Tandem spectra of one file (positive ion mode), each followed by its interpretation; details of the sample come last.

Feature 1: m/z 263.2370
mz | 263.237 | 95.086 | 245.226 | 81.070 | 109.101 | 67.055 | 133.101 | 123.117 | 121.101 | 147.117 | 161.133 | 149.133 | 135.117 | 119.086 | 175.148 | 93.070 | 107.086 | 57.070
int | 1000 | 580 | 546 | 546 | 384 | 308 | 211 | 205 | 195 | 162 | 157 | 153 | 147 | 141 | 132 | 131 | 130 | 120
label | C18H31O+ (precursor) | C7H11+ (C11H20O lost) | C18H29+ (H2O lost) | C6H9+ (C12H22O lost) | C8H13+ (C10H18O lost) | C5H7+ (C13H24O lost) | C10H13+ (C8H18O lost) | C9H15+ (C9H16O lost) | C9H13+ (C9H18O lost) | C11H15+ (C7H16O lost) | C12H17+ (C6H14O lost) | C11H17+ (C7H14O lost) | C10H15+ (C8H16O lost) | C9H11+ (C9H20O lost) | C13H19+ (C5H12O lost) | C7H9+ (C11H22O lost) | C8H11+ (C10H20O lost) | C4H9+
Which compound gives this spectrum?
The ion is C18H31O+. Class: Fatty Acyls. Confidence 1.00. Retention time: 464 s.

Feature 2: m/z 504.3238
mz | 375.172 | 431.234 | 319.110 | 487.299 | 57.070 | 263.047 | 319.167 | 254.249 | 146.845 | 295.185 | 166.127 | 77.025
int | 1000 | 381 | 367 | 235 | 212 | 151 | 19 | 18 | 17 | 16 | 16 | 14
label | C21H28O4P+ (C8H19N lost) | C25H36O4P+ (C4H11N lost) | C17H20O4P+ (C12H27N lost) | C29H44O4P+ (NH3 lost) | C4H9+ | C13H12O4P+ | - | - | - | - | - | -
What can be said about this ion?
[M+NH4]+ of C29H43O4P; best candidate, uncertain: CC(C)(C)c1cc2c(c(C(C)(C)C)c1)OP(=O)(O)Oc1c(cc(C(C)(C)C)cc1C(C)(C)C)C2. Confidence 0.63. Retention time: 482 s.
Chance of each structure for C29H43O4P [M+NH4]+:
CC(C)(C)c1cc2c(c(C(C)(C)C)c1)OP(=O)(O)Oc1c(cc(C(C)(C)C)cc1C(C)(C)C)C2, p=63%
something else, p=37%

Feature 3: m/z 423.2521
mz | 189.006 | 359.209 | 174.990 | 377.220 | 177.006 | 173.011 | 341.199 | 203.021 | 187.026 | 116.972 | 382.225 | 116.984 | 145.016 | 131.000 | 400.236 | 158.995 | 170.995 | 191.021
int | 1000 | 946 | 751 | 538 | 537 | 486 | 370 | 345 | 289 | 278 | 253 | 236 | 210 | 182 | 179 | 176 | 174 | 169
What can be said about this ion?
Not annotated. Retention time: 519 s.

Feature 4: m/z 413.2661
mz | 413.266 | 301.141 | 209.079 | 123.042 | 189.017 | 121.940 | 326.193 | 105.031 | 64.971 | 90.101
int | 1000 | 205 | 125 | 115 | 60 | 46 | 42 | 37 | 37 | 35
label | C24H38NaO4+ (precursor) | C16H22NaO4+ (C8H16 lost) | C9H14NaO4+ | C5H8NaO2+ | - | - | - | C5H6NaO+ | - | -
What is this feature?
Tentatively Dioctyl Phthalate, CCCCCCCCOC(=O)c1ccccc1C(=O)OCCCCCCCC or a related isomer (C24H38O4, [M+Na]+). Confidence 0.55. Retention time: 569 s.
Chance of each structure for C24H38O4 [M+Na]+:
Dioctyl Phthalate, CCCCCCCCOC(=O)c1ccccc1C(=O)OCCCCCCCC, p=55%
something else, p=45%

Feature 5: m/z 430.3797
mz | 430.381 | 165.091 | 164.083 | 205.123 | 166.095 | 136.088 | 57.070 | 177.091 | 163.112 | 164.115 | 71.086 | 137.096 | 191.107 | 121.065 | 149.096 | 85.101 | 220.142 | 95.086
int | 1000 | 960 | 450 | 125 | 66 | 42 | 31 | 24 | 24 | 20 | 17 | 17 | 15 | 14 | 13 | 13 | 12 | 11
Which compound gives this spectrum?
By mass alone: 165.091 C10H13O2+. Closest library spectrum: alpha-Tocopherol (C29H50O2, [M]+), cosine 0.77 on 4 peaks; too weak to name it. Retention time: 591 s.

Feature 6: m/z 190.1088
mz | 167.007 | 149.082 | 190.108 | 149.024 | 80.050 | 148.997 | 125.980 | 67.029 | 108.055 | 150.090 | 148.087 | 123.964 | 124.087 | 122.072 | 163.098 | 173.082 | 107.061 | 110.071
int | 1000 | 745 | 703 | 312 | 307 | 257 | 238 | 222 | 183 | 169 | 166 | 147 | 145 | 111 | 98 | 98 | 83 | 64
label | - | C7H9N4+ (C2H3N lost) | C9H12N5+ (precursor) | - | C5H6N+ (C4H6N4 lost) | - | - | C3H3N2+ (C6H9N3 lost) | C5H6N3+ (C4H6N2 lost) | C7H10N4+• | C8H10N3+ (CH2N2 lost) | - | C6H10N3+ (C3H2N2 lost) | C6H8N3+ (C3H4N2 lost) | C8H11N4+ (HCN lost) | C9H9N4+ (NH3 lost) | C6H7N2+ (C3H5N3 lost) | C5H8N3+ (C4H4N2 lost)
What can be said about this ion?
The ion is C9H12N5+. Confidence 0.95. Retention time: 614 s.

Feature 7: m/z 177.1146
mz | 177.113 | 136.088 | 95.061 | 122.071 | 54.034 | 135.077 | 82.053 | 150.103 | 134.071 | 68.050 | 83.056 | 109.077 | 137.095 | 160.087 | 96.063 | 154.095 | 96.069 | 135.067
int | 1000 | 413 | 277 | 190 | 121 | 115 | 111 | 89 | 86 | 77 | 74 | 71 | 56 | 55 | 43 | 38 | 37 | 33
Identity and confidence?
Losses from the precursor: NH3 to 160.087, HCN to 150.103. By mass alone: 160.087 C9H10N3+, 150.103 C8H12N3+, 135.067 C6H7N4+, 134.071 C7H8N3+, 122.071 C6H8N3+, 95.061 C5H7N2+, 68.050 C4H6N+. Retention time: 697 s.

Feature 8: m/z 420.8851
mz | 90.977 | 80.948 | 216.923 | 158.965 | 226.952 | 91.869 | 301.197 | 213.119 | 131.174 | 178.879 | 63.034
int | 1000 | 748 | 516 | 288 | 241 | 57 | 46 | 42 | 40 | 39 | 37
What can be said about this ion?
Likely inorganic or metal-containing ion. Confidence 0.80. Retention time: 708 s.

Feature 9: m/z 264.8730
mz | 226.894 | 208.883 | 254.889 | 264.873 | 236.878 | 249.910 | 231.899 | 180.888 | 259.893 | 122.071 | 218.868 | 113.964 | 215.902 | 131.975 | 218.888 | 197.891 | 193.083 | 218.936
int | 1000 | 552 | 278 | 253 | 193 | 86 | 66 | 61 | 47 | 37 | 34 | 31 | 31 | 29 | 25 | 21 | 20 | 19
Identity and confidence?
Likely inorganic or metal-containing ion. Confidence 0.80. Retention time: 713 s.

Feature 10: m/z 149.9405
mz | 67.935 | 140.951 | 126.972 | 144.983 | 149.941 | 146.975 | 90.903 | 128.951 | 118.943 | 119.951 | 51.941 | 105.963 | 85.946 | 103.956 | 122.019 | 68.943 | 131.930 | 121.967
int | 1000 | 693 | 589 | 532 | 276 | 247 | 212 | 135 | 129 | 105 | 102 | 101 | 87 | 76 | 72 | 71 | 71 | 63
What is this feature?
Likely inorganic or metal-containing ion. Confidence 0.80. Retention time: 721 s.

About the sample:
Organism: Homo sapiens
Instrument: Q Exactive
Preparation in this study: Positive mode LC-MS/MS on Q Exactive with C8, C18 or polar C18 columns.
Method: positive mode, polar C18 column, Q Exactive
Data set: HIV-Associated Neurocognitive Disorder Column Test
